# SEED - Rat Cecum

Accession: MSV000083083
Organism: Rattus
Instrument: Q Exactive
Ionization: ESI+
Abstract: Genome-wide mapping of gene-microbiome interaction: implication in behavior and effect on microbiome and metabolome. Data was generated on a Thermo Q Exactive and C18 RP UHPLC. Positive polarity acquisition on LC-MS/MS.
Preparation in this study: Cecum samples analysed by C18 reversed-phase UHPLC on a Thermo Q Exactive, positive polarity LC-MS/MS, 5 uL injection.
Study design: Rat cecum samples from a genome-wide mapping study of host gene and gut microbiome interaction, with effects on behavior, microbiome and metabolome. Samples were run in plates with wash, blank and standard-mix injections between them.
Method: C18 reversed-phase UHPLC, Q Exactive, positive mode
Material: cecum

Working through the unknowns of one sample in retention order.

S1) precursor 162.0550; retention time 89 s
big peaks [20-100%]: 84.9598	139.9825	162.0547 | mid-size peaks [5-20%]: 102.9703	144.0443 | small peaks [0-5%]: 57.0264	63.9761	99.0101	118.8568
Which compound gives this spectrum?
The ion is C9H8NO2+. Possibly formed in the source. Some main peaks are unassigned, so the spectrum may be mixed.

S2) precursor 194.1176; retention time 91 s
big peaks [20-100%]: 135.0440 [C8H7O2+]	194.1174 [precursor] | mid-size peaks [5-20%]: 58.0656 [C3H8N+]	71.9522 | small peaks [0-5%]: 107.0492 [C7H7O+]	111.9688	136.0469
What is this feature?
[M]+ of C11H16NO2; best candidate, uncertain: (4-carboxyphenyl)methyl-trimethylazanium, C[N+](C)(C)Cc1ccc(C(=O)O)cc1.
Structure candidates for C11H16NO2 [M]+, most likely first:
- (4-carboxyphenyl)methyl-trimethylazanium, C[N+](C)(C)Cc1ccc(C(=O)O)cc1, p=58%
- (3-carboxyphenyl)methyl-trimethylazanium, C[N+](C)(C)Cc1cccc(C(=O)O)c1, p=6%
- none of these, p=36%

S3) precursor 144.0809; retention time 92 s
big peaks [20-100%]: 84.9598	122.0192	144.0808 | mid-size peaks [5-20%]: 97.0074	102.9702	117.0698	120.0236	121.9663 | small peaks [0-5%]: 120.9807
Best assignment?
Likely inorganic or metal-containing ion. A better scan would help confirm this.

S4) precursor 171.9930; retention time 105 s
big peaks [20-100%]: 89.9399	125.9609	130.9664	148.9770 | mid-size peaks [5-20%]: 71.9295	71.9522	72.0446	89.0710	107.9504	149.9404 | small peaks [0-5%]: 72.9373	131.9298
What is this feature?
Likely inorganic or metal-containing ion.

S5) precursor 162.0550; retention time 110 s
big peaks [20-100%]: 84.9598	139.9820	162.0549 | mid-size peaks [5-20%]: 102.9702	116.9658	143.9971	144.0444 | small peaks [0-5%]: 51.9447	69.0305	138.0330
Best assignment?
Likely metal adduct ion.

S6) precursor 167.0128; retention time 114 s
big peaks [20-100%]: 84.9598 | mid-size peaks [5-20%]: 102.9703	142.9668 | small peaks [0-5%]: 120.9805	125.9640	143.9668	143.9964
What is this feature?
Likely inorganic or metal-containing ion.

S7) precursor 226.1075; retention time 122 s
big peaks [20-100%]: 101.0596 [C5H9O2+]	126.0550 [C6H8NO2+]	157.0607	226.1076 [precursor] | mid-size peaks [5-20%]: 55.0547 [C4H7+]	83.0493 [C5H7O+]	94.9898	159.1153	159.9354 | small peaks [0-5%]: 73.9990	126.8571
Which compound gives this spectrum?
Best ion formula, uncertain: C11H16NO4+.
Structure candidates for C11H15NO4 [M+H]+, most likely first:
- 5-(3-hydroxy-2-methyl-4-oxo-1-pyridinyl)pentanoic acid, Cc1c(O)c(=O)ccn1CCCCC(=O)O, p=35%
- none of these, p=65%

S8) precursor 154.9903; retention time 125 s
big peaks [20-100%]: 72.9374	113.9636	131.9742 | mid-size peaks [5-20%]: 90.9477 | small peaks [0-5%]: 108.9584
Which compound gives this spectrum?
Likely inorganic or metal-containing ion.

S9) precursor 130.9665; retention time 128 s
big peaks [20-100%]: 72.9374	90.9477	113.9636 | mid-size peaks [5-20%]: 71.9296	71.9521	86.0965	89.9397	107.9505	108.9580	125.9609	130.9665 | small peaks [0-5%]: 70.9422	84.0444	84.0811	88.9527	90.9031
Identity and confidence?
Likely inorganic or metal-containing ion.

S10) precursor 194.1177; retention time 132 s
big peaks [20-100%]: 58.0656 [C3H8N+]	135.0439 [C8H7O2+]	194.1174 [precursor] | mid-size peaks [5-20%]: 71.9523 | small peaks [0-5%]: 107.0489 [C7H7O+]	111.9682	112.9787	130.9892	136.0476
What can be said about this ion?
[M]+ of C11H16NO2; best candidate, uncertain: (4-carboxyphenyl)methyl-trimethylazanium, C[N+](C)(C)Cc1ccc(C(=O)O)cc1.
Structure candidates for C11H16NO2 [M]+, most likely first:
- (4-carboxyphenyl)methyl-trimethylazanium, C[N+](C)(C)Cc1ccc(C(=O)O)cc1, p=57%
- (3-carboxyphenyl)methyl-trimethylazanium, C[N+](C)(C)Cc1cccc(C(=O)O)c1, p=6%
- none of these, p=37%

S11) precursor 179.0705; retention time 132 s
big peaks [20-100%]: 56.9653	123.0439 [C7H7O2+]	179.0706 [precursor] | mid-size peaks [5-20%]: 97.9914	116.0023	119.0492 [C8H7O+]	151.0753 [C9H11O2+]	161.0601 [C10H9O2+] | small peaks [0-5%]: 53.0777	58.0657	80.0497	86.9136	91.0543 [C7H7+]	133.0650 [C9H9O+]	134.0123	137.0603 [C8H9O2+]	155.9749
Which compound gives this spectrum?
C10H11O3+; most likely C10H10O3 as [M+H]+. No structure assigned.
Structure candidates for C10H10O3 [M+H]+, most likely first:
- 5,6-dihydroxy-2-methyl-2,3-dihydroinden-1-one, CC1Cc2cc(O)c(O)cc2C1=O, p=9%
- Coniferyl aldehyde, COc1cc(C=CC=O)ccc1O, p=5%
- none of these, p=86%

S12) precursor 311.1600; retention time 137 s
big peaks [20-100%]: 211.1072 [C10H15N2O3+]	311.1608 [precursor] | small peaks [0-5%]: 55.0547 [C4H7+]	193.0980 [C10H13N2O2+]
Which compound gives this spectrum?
C15H23N2O5+; most likely C15H22N2O5 as [M+H]+. No structure assigned. A better scan would help confirm this.

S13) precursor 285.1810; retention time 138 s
big peaks [20-100%]: 285.1801 [precursor] | mid-size peaks [5-20%]: 101.0596 [C5H9O2+]	168.1024 [C9H14NO2+]	186.0910 [C12H12NO+]	255.1106 | small peaks [0-5%]: 150.0916 [C9H12NO+]
What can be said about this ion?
C14H25N2O4+; most likely C14H24N2O4 as [M+H]+. No structure assigned. A better scan would help confirm this.

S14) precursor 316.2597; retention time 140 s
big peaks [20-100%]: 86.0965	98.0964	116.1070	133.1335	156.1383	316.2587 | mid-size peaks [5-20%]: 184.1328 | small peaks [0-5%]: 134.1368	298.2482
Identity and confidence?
Tentative formulas, best first: C16H34N3O3+ (83% of fragment height). The first would be C16H33N3O3 as [M+H]+. Under C16H34N3O3+: main product ions: 184.1328 C10H18NO2+, 156.1383 C9H18NO+, 133.1335 C6H17N2O+, 116.1070 C6H14NO+, 98.0964 C6H12N+, 86.0965 C5H12N+.

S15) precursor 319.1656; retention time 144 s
big peaks [20-100%]: 319.1651 [precursor] | mid-size peaks [5-20%]: 219.1126 [C12H15N2O2+] | small peaks [0-5%]: 55.0547 [C4H7+]	74.9168	129.1032 [C6H13N2O+]	136.0753 [C8H10NO+]	219.0948	255.9371	271.9053	295.1006
Annotation?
C17H23N2O4+; most likely C17H22N2O4 as [M+H]+. No structure assigned. A better scan would help confirm this.

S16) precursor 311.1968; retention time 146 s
big peaks [20-100%]: 311.1961 [precursor] | mid-size peaks [5-20%]: 211.1437 [C11H19N2O2+] | small peaks [0-5%]: 72.0808 [C4H10N+]	158.1499	207.1131 [C11H15N2O2+]	293.1844
Which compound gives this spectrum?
Best ion formula, uncertain: C16H27N2O4+. A better scan would help confirm this.
